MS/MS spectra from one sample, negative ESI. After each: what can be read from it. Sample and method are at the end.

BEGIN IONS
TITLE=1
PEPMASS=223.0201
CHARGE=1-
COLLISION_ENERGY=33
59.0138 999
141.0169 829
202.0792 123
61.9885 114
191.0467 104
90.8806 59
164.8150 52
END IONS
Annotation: Likely salt cluster ion: C6H9O6Na2-. RT = 6.8 min

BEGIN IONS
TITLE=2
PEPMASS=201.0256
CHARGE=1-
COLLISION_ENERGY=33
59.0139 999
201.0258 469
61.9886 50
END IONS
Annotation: Formula candidates: C5H13O4S2- (54% of fragment height). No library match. RT = 6.8 min

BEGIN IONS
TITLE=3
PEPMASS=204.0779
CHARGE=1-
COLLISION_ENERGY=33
204.0783 999 C10H10N3O2- precursor
174.0436 296 C9H6N2O2-•
188.0591 124 C10H8N2O2-•
162.0439 115 C8H6N2O2-•
187.0520 54 C10H7N2O2- loss of NH3
202.0789 46
61.9884 43
146.0496 25
59.0141 23 C2H3O2-
100.8718 21
END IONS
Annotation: Best ion formula, uncertain: C10H10N3O2-. RT = 6.8 min

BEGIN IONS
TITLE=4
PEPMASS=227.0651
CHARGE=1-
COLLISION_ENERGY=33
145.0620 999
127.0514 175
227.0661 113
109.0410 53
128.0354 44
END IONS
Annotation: By mass alone: 145.0620 C5H9N2O3-, 127.0514 C5H7N2O2-. Formula: undetermined. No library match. RT = 6.9 min

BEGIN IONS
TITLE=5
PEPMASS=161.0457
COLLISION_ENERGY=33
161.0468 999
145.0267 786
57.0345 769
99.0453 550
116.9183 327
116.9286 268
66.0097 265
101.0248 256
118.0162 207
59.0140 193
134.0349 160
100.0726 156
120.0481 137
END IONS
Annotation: Ion formula C6H9O5-; adduct and structure open. The spectrum may be mixed. RT = 6.9 min

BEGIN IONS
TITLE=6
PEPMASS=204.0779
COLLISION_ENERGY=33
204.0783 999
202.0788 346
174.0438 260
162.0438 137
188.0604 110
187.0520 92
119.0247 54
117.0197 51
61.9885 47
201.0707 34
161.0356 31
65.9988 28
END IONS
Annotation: Best ion formula, uncertain: C10H10N3O2-. RT = 6.9 min

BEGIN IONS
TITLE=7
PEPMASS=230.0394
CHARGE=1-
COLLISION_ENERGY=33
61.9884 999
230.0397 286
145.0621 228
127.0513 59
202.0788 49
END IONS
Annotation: Formula: undetermined. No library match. RT = 6.9 min

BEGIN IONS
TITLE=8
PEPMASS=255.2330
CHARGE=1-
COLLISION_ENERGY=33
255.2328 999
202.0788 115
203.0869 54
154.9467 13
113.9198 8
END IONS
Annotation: C16H31O2-; most likely C16H32O2 as [M-H]-. No structure assigned. RT = 6.9 min

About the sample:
Mass spectrometer: Thermo Orbitrap Exploris 120
Run type: pooled QC
Sample: chromatography: HILIC; ACQUITY UPLC BEH Amide (150 x 2.1 mm, 1.7 μm); material: Colon
Dataset: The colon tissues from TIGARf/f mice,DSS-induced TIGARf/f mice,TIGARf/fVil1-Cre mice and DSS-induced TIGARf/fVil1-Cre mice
